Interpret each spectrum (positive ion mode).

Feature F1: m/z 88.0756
strong (>30%): 88.076 [C4H10NO+ precursor]
medium (5-30%): 70.065 [C4H8N+ loss of H2O]
weak (<5%): 56.049 [C3H6N+ loss of CH4O] 75.875 75.016
What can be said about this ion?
Ion C4H10NO+, likely [M+H]+ of C4H9NO; structure open. tR 13.8 min.
Possible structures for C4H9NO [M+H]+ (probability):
  34% 2-(1-Aziridinyl)ethanol, OCCN1CC1
  5% 2-aminobut-2-en-1-ol, CC=C(N)CO
  4% 1-imino-2-methylpropan-2-ol, CC(C)(O)C=N
  3% butanal oxime, CCCC=NO
  54% none of these

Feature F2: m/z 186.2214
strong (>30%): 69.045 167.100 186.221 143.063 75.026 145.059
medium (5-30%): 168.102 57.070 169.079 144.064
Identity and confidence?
Ion formula probably C12H28N+. This scan alone may not settle the call. Some main peaks are unassigned, so the spectrum may be mixed. tR 13.8 min.

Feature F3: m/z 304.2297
strong (>30%): 286.219 [C16H32NOS+ loss of H2O] 304.228 [C16H34NO2S+ precursor]
medium (5-30%): 75.026 [C3H7S+] 283.756 111.117 [C8H15+ loss of C8H19NO2S] 69.070 [C5H9+] 76.032
What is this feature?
Ion formula probably C16H34NO2S+. This scan alone may not settle the call. tR 13.8 min.
Possible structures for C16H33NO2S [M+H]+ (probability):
  23% 4-[[methyl(9-sulfanylnonyl)amino]methyl]oxan-4-ol, CN(CCCCCCCCCS)CC1(O)CCOCC1
  77% none of these

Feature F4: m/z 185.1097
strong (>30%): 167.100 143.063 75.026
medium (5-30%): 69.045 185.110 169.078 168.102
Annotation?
Mass differences fit H2O to 167.100, C3H6 to 143.063. By mass alone: 69.045 C3H5N2+. tR 13.9 min.

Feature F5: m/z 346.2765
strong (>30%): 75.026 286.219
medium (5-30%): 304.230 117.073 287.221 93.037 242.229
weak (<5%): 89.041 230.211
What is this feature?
Ranked ion formulas (unconfirmed): C19H40NO2S+ 0.32. Mass differences fit C3H6 to 304.230. tR 13.9 min.

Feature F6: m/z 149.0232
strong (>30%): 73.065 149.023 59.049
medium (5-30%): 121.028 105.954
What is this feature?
The ion is C8H5O3+. This scan alone may not settle the call. Some main peaks are unassigned, so the spectrum may be mixed. tR 13.9 min.

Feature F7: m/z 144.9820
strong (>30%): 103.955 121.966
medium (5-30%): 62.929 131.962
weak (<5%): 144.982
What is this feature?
Reads as inorganic or metal-containing ion. tR 13.9 min.

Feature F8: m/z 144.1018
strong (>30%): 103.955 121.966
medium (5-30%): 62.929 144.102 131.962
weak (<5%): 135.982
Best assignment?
Ion formula probably C7H14NO2+. Some main peaks are unassigned, so the spectrum may be mixed. tR 13.9 min.

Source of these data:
The study covers: Aspergillaceae sp., Meruliaceae sp.
Acquired on: Q Exactive Plus
Material: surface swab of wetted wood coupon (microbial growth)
Method: reverse phase LC-MS/MS, Q Exactive Plus
Extract: ethanol swab extract
Data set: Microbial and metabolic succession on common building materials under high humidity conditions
